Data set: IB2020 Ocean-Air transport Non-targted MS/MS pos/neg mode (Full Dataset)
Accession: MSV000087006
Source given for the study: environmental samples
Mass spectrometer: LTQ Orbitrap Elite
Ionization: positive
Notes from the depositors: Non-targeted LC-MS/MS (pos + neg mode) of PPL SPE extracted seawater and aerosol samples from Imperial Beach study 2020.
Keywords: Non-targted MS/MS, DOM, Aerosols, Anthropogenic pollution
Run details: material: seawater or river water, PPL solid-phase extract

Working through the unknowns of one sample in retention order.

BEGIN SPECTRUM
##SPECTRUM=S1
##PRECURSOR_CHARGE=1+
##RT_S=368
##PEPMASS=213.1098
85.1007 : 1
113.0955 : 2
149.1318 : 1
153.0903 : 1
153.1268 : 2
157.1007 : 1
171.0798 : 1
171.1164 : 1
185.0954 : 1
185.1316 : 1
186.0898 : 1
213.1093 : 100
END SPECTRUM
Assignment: The ion is C9H18NaO4+. This ion alone may not settle the call.

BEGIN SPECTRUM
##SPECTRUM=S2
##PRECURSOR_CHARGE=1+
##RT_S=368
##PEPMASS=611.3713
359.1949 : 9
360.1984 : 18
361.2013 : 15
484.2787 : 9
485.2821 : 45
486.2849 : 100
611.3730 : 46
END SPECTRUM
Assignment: Best ion formula, uncertain: C34H49N4O6+. The selected precursor is its M+2 isotope peak. (p = 0.52)

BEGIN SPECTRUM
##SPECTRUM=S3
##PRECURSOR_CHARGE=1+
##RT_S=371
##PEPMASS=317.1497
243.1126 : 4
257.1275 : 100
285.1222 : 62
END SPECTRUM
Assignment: Peaks explained: 285.1222 C16H17N2O3+, 257.1275 C15H17N2O2+. C17H21N2O4+; most likely C17H20N2O4 as [M+H]+. No structure assigned. (p = 0.81)
